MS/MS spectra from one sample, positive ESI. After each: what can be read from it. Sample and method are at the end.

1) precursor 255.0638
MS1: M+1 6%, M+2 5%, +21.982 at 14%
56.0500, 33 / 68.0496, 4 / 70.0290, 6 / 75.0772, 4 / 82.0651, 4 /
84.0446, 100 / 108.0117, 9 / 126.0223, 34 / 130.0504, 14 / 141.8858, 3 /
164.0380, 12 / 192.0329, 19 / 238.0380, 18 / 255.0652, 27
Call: Likely Glutaurine, NC(CCC(=O)NCCS(=O)(=O)O)C(=O)O (C7H14N2O6S, [M+H]+). Likely class: Carboxylic acids and derivatives. (p = 0.77). Observed at 13.3 min. Energy setting: 53.
Peak formulas, by exact mass: 255.0652 C7H15N2O6S+ precursor; 238.0380 C7H12NO6S+ (loss of NH3); 192.0329 C6H10NO4S+ (loss of CH5NO2); 164.0380 C5H10NO3S+ (loss of C2H5NO3); 130.0504 C5H8NO3+ (*C(=O)CCC(N)C(=O)O); 126.0223 C2H8NO3S+; 108.0117 C2H6NO2S+; 84.0446 C4H6NO+; 70.0290 C3H4NO+; 56.0500 C3H6N+
Candidates for C7H14N2O6S [M+H]+, with the chance of each: Glutaurine, NC(CCC(=O)NCCS(=O)(=O)O)C(=O)O, p=0.77; 5-amino-5-oxo-2-(2-sulfoethylamino)pentanoic acid, NC(=O)CCC(NCCS(=O)(=O)O)C(=O)O, p=0.05; not listed, p=0.18

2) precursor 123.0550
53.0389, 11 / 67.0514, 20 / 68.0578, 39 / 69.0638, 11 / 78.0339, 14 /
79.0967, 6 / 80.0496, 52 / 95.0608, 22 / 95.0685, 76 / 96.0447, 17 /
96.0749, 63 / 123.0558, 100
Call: The ion is C6H7N2O+. The spectrum may be mixed. Observed at 13.3 min. Energy setting: 53.

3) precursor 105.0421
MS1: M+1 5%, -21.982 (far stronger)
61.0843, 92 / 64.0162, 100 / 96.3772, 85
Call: Tentative composition C4H6N2Na+. This ion alone may not settle the call. Observed at 13.3 min. Energy setting: 53.

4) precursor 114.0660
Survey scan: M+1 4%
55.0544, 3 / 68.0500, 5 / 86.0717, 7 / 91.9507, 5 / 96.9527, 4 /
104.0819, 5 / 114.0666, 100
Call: The ion is C4H8N3O+. Observed at 13.3 min. Energy setting: 53.

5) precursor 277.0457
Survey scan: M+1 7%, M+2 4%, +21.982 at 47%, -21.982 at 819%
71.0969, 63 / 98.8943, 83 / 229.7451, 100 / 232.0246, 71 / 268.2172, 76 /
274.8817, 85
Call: Tentative composition C7H14N2NaO6S+. This scan alone may not settle the call. Some main peaks are unassigned, so the spectrum may be mixed. Observed at 13.3 min. Energy setting: 53.

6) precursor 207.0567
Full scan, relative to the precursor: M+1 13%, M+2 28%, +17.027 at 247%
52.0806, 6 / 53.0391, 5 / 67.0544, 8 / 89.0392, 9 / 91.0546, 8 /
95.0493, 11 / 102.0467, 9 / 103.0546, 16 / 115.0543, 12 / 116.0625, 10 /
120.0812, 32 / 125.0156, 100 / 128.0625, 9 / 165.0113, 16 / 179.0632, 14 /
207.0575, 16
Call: Precursor loses CO to 179.0632, C3H6 to 165.0113. Formula: undetermined. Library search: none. Observed at 13.3 min. Energy setting: 53.

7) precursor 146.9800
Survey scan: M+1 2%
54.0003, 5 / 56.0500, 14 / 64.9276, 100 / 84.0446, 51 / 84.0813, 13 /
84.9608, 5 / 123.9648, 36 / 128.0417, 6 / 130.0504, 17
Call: Likely inorganic or metal-containing ion. This scan alone may not settle the call. (p = 0.78). Observed at 13.4 min. Energy setting: 53.

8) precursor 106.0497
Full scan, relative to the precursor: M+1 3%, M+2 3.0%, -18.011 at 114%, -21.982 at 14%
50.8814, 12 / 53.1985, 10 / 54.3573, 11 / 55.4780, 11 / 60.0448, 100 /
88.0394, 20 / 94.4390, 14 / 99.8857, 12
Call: C3H8NO3+; most likely C3H7NO3 as [M+H]+. No structure assigned. (p = 0.77). Observed at 13.4 min. Energy setting: 53.
Peak formulas, by exact mass: 88.0394 C3H6NO2+ (loss of H2O); 60.0448 C2H6NO+ (loss of CH2O2)
Candidates for C3H7NO3 [M+H]+, with the chance of each: SERINE, NC(CO)C(=O)O, p=0.39; 1-amino-1,3-dihydroxypropan-2-one, NC(O)C(=O)CO, p=0.07; 2,2-dihydroxypropanamide, CC(O)(O)C(N)=O, p=0.06; not listed, p=0.48

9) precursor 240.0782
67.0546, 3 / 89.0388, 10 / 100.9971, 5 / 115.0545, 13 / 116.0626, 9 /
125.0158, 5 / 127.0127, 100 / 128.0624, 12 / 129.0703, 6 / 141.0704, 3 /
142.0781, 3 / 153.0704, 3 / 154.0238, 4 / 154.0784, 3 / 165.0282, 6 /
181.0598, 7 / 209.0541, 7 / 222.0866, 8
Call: The ion is C12H15ClNO2+. This scan alone may not settle the call. Some main peaks are unassigned, so the spectrum may be mixed. The spectrum may be mixed. Observed at 13.4 min. Energy setting: 53.

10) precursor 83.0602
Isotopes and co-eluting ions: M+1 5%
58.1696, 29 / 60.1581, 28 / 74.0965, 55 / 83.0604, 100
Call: Tentative composition C4H7N2+. This scan alone may not settle the call. Some main peaks are unassigned, so the spectrum may be mixed. Observed at 13.4 min. Energy setting: 53.

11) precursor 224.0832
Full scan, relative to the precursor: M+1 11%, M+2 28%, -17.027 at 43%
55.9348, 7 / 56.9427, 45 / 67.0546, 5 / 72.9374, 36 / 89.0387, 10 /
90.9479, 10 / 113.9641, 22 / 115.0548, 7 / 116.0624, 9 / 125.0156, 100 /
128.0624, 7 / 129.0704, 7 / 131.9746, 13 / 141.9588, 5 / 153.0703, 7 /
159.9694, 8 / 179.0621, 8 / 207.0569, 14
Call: The ion is C12H15ClNO+. Some main peaks are unassigned, so the spectrum may be mixed. Observed at 13.4 min. Energy setting: 53.

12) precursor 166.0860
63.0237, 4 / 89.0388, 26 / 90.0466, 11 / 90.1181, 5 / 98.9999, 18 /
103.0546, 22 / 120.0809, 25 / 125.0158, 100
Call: The ion is C9H12NO2+. Some main peaks are unassigned, so the spectrum may be mixed. The spectrum may be mixed. Observed at 13.4 min. Energy setting: 53.

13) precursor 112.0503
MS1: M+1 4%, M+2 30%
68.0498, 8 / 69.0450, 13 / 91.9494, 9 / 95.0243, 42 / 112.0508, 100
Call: Tentatively Cytosine, N=c1ccnc(O)[nH]1 or a related isomer (C4H5N3O, [M+H]+). (p = 0.52). Observed at 13.4 min. Energy setting: 53.
Peak formulas, by exact mass: 112.0508 C4H6N3O+ precursor; 95.0243 C4H3N2O+ (loss of NH3); 69.0450 C3H5N2+ (loss of HNCO)
Candidates for C4H5N3O [M+H]+, with the chance of each: Cytosine, N=c1ccnc(O)[nH]1, p=0.41; Imexon, NC1=NC(=O)N2CC12, p=0.03; not listed, p=0.56

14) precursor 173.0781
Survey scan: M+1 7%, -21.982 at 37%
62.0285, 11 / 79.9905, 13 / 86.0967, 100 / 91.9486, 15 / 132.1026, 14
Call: Formula: undetermined. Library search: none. Observed at 13.4 min. Energy setting: 53.

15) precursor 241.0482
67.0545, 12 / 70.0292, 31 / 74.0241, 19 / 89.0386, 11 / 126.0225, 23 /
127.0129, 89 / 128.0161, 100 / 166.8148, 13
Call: Formula: undetermined. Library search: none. The spectrum may be mixed. Observed at 13.4 min. Energy setting: 53.

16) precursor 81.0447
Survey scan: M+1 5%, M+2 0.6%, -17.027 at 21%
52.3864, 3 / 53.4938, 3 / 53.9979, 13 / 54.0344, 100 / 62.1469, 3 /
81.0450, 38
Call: C4H5N2+; most likely C4H4N2 as [M+H]+. No structure assigned. (p = 0.88). Observed at 13.5 min. Energy setting: 53.
Peak formulas, by exact mass: 81.0450 C4H5N2+ precursor; 54.0344 C3H4N+ (loss of HCN)
Candidates for C4H4N2 [M+H]+, with the chance of each: Pyrimidine, c1cncnc1, p=0.29; Pyridazine, c1ccnnc1, p=0.07; Pyrazine, c1cnccn1, p=0.07; not listed, p=0.57

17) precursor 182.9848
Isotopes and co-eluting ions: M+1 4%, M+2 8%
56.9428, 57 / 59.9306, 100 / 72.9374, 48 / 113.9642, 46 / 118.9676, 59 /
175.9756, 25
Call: Likely inorganic or metal-containing ion. (p = 0.80). Observed at 13.5 min. Energy setting: 53.

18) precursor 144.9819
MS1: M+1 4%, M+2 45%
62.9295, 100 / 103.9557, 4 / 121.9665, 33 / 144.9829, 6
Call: Likely inorganic or metal-containing ion. (p = 0.80). Observed at 13.5 min. Energy setting: 53.

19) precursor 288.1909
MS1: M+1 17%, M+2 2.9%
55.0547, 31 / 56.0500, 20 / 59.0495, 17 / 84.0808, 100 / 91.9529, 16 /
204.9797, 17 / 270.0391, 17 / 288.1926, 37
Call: Tentative composition C13H26N3O4+. This scan alone may not settle the call. (p = 0.82). Observed at 13.5 min. Energy setting: 53.
Peak formulas, by exact mass: 288.1926 C13H26N3O4+ precursor; 84.0808 C5H10N+; 59.0495 C3H7O+; 56.0500 C3H6N+; 55.0547 C4H7+
Candidates for C13H25N3O4 [M+H]+, with the chance of each: COCC(=O)NCC1OCC(NC2CCNCC2)C1O, p=0.17; not listed, p=0.83

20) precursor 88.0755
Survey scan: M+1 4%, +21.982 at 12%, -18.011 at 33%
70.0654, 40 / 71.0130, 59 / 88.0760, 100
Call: C4H10NO+; most likely C4H9NO as [M+H]+. No structure assigned. Observed at 13.5 min. Energy setting: 53.

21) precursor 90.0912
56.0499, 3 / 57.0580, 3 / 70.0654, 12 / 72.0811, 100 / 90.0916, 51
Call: Tentatively Dimethylethanolamine, CN(C)CCO (C4H11NO, [M+H]+). Likely class: Organonitrogen compounds. (p = 0.58) The spectrum may be mixed. Observed at 13.5 min. Energy setting: 53.
Peak formulas, by exact mass: 90.0916 C4H12NO+ precursor; 72.0811 C4H10N+ (loss of H2O)
Candidates for C4H11NO [M+H]+, with the chance of each: Dimethylethanolamine, CN(C)CCO, p=0.58; not listed, p=0.42

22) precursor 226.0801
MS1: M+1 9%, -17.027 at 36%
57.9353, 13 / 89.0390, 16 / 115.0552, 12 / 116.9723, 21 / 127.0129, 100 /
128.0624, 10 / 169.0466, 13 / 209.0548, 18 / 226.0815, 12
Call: The ion is C12H15ClNO+. What was isolated is the M+2 isotope of that ion. Observed at 13.5 min. Energy setting: 53.

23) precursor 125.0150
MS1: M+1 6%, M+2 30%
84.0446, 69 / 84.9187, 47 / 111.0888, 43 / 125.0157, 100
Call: Tentative composition C7H6Cl+. This scan alone may not settle the call. Observed at 13.5 min. Energy setting: 53.

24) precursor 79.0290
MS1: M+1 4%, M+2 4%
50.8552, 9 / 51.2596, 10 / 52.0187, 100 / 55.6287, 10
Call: C4H3N2+; most likely C4H2N2 as [M+H]+. No structure assigned. This scan alone may not settle the call. (p = 0.88). Observed at 13.5 min. Energy setting: 53.
Peak formulas, by exact mass: 52.0187 C3H2N+ (loss of HCN)
Candidates for C4H2N2 [M+H]+, with the chance of each: fumaronitrile, N#CC=CC#N, p=0.38; 2-methylidenepropanedinitrile, C=C(C#N)C#N, p=0.05; not listed, p=0.57

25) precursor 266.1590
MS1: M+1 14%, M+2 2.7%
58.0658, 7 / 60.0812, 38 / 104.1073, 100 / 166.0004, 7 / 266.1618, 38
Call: C11H24NO6+; most likely C11H24NO6 as [M]+. No structure assigned. This scan alone may not settle the call. (p = 0.78). Observed at 13.5 min. Energy setting: 53.
Peak formulas, by exact mass: 266.1618 C11H24NO6+ precursor; 104.1073 C5H14NO+; 60.0812 C3H10N+; 58.0658 C3H8N+
Candidates for C11H24NO6 [M]+, with the chance of each: C[N+](C)(C)CCOC1OC(CO)C(O)C(O)C1O, p=0.35; C[N+](C)(C)CCOCC1OC(O)C(O)C(O)C1O, p=0.03; not listed, p=0.62

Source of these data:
Organism or sample type: Rattus norvegicus
MS platform: Thermo Q Exactive Orbitrap
This injection: health: control (group housed); time: 3 weeks treatment; treatment: vehicle (saline); material: serum; group: Control; chromatography: HILIC; SeQuant ZIC-HILIC (150 x 2.1mm,5um)
Project: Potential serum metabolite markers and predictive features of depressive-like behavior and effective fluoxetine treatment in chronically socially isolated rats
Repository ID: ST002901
